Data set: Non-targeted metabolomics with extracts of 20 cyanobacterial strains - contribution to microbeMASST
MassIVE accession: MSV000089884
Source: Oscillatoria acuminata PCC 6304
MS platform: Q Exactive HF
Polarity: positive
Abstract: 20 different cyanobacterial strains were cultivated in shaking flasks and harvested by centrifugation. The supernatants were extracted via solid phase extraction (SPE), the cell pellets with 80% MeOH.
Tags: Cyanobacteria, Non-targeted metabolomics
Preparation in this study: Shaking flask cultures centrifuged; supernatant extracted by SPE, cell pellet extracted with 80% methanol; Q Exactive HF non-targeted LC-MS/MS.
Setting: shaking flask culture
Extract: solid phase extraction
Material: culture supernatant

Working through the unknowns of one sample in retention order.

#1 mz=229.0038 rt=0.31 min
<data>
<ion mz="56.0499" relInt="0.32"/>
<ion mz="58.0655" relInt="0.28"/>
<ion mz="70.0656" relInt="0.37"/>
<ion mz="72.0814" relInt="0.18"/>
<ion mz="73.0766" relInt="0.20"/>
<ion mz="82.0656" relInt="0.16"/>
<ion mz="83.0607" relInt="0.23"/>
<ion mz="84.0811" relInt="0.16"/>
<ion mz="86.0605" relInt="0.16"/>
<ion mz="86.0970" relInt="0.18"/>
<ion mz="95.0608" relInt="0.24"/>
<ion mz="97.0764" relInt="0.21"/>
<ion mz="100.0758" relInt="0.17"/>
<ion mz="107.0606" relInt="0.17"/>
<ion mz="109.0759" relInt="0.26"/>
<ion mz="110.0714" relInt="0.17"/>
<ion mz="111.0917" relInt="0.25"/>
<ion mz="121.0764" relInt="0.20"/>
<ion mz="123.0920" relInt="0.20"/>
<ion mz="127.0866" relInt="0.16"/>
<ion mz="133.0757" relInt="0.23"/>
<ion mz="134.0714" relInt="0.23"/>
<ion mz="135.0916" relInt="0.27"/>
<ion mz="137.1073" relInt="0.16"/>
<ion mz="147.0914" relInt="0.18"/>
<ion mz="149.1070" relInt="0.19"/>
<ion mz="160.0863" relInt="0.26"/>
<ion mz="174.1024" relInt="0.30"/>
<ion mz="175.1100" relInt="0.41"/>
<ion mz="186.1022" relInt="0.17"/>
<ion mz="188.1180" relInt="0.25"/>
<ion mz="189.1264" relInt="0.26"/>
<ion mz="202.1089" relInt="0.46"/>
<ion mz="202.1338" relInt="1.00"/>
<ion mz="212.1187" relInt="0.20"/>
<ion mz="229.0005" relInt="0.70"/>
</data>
Reads as inorganic or metal-containing ion. This scan alone may not settle the call.

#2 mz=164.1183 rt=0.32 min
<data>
<ion mz="56.0501" relInt="0.05" assignment="C3H6N+"/>
<ion mz="68.0501" relInt="0.04" assignment="C4H6N+ (C5H8N2 lost)"/>
<ion mz="69.0453" relInt="0.04" assignment="C3H5N2+ (C6H9N lost)"/>
<ion mz="70.0658" relInt="0.03" assignment="C4H8N+ (C5H6N2 lost)"/>
<ion mz="72.9378" relInt="0.02"/>
<ion mz="80.0500" relInt="0.03" assignment="C5H6N+ (C4H8N2 lost)"/>
<ion mz="81.0453" relInt="0.02" assignment="C4H5N2+ (C5H9N lost)"/>
<ion mz="82.0656" relInt="0.06" assignment="C5H8N+ (C4H6N2 lost)"/>
<ion mz="83.0609" relInt="0.07" assignment="C4H7N2+ (C5H7N lost)"/>
<ion mz="94.0655" relInt="0.05" assignment="C6H8N+ (C3H6N2 lost)"/>
<ion mz="95.0608" relInt="0.06" assignment="C5H7N2+ (C4H7N lost)"/>
<ion mz="96.0691" relInt="0.03"/>
<ion mz="96.0812" relInt="0.05" assignment="C6H10N+ (C3H4N2 lost)"/>
<ion mz="97.0765" relInt="0.04" assignment="C5H9N2+ (C4H5N lost)"/>
<ion mz="107.0607" relInt="0.02" assignment="C6H7N2+ (C3H7N lost)"/>
<ion mz="108.0561" relInt="0.02" assignment="C5H6N3+ (C4H8 lost)"/>
<ion mz="108.0811" relInt="0.03" assignment="C7H10N+ (C2H4N2 lost)"/>
<ion mz="109.0764" relInt="0.11" assignment="C6H9N2+ (C3H5N lost)"/>
<ion mz="110.0721" relInt="0.02" assignment="C5H8N3+ (C4H6 lost)"/>
<ion mz="110.0842" relInt="0.14"/>
<ion mz="113.9639" relInt="0.06"/>
<ion mz="119.0605" relInt="0.02" assignment="C7H7N2+ (C2H7N lost)"/>
<ion mz="120.0811" relInt="0.04" assignment="C8H10N+ (CH4N2 lost)"/>
<ion mz="121.0762" relInt="0.05" assignment="C7H9N2+ (C2H5N lost)"/>
<ion mz="122.0715" relInt="0.06" assignment="C6H8N3+ (C3H6 lost)"/>
<ion mz="123.0918" relInt="0.12" assignment="C7H11N2+ (C2H3N lost)"/>
<ion mz="124.0996" relInt="0.12"/>
<ion mz="131.9743" relInt="0.03"/>
<ion mz="135.0917" relInt="0.03" assignment="C8H11N2+ (CH3N lost)"/>
<ion mz="136.0867" relInt="0.04" assignment="C7H10N3+ (C2H4 lost)"/>
<ion mz="137.0709" relInt="0.04"/>
<ion mz="137.0822" relInt="0.03"/>
<ion mz="137.1073" relInt="0.30" assignment="C8H13N2+ (HCN lost)"/>
<ion mz="147.0915" relInt="0.11" assignment="C9H11N2+ (NH3 lost)"/>
<ion mz="149.0948" relInt="0.02"/>
<ion mz="164.1180" relInt="1.00" assignment="C9H14N3+ (precursor)"/>
</data>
Ion formula C9H14N3+; adduct and structure open. This scan alone may not settle the call.

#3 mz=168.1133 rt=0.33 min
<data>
<ion mz="56.0502" relInt="0.16" assignment="C3H6N+"/>
<ion mz="58.0658" relInt="0.12" assignment="C3H8N+"/>
<ion mz="59.0611" relInt="0.04" assignment="C2H7N2+"/>
<ion mz="70.0657" relInt="0.13" assignment="C4H8N+ (C4H6N2O lost)"/>
<ion mz="71.0609" relInt="0.05" assignment="C3H7N2+ (C5H7NO lost)"/>
<ion mz="72.0814" relInt="0.09" assignment="C4H10N+ (C4H4N2O lost)"/>
<ion mz="82.0657" relInt="0.09" assignment="C5H8N+ (C3H6N2O lost)"/>
<ion mz="83.0609" relInt="0.09" assignment="C4H7N2+ (C4H7NO lost)"/>
<ion mz="84.0812" relInt="0.07" assignment="C5H10N+ (C3H4N2O lost)"/>
<ion mz="85.0768" relInt="0.05" assignment="C4H9N2+ (C4H5NO lost)"/>
<ion mz="86.0604" relInt="0.04" assignment="C4H8NO+ (C4H6N2 lost)"/>
<ion mz="95.0611" relInt="0.06" assignment="C5H7N2+ (C3H7NO lost)"/>
<ion mz="96.0812" relInt="0.08" assignment="C6H10N+ (C2H4N2O lost)"/>
<ion mz="97.0765" relInt="0.11" assignment="C5H9N2+ (C3H5NO lost)"/>
<ion mz="98.0721" relInt="0.04" assignment="C4H8N3+ (C4H6O lost)"/>
<ion mz="98.0967" relInt="0.04" assignment="C6H12N+ (C2H2N2O lost)"/>
<ion mz="99.0922" relInt="0.07" assignment="C5H11N2+ (C3H3NO lost)"/>
<ion mz="109.0764" relInt="0.12" assignment="C6H9N2+ (C2H5NO lost)"/>
<ion mz="110.0970" relInt="0.04" assignment="C7H12N+ (CH2N2O lost)"/>
<ion mz="111.0919" relInt="0.08" assignment="C6H11N2+ (C2H3NO lost)"/>
<ion mz="112.0871" relInt="0.10" assignment="C5H10N3+ (C3H4O lost)"/>
<ion mz="113.1075" relInt="0.06" assignment="C6H13N2+ (C2HNO lost)"/>
<ion mz="123.0918" relInt="0.12" assignment="C7H11N2+ (CH3NO lost)"/>
<ion mz="125.0710" relInt="0.05" assignment="C6H9N2O+ (C2H5N lost)"/>
<ion mz="125.1074" relInt="0.06" assignment="C7H13N2+ (HNCO lost)"/>
<ion mz="126.1026" relInt="0.11" assignment="C6H12N3+ (C2H2O lost)"/>
<ion mz="127.1232" relInt="0.09"/>
<ion mz="138.1027" relInt="0.11" assignment="C7H12N3+ (CH2O lost)"/>
<ion mz="141.1023" relInt="0.23" assignment="C7H13N2O+ (HCN lost)"/>
<ion mz="141.1386" relInt="0.07"/>
<ion mz="144.9785" relInt="0.05"/>
<ion mz="150.1025" relInt="0.10" assignment="C8H12N3+ (H2O lost)"/>
<ion mz="151.0862" relInt="0.08" assignment="C8H11N2O+ (NH3 lost)"/>
<ion mz="151.1227" relInt="0.12"/>
<ion mz="162.9889" relInt="0.12"/>
<ion mz="168.1131" relInt="1.00" assignment="C8H14N3O+ (precursor)"/>
</data>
Best ion formula, uncertain: C8H14N3O+.
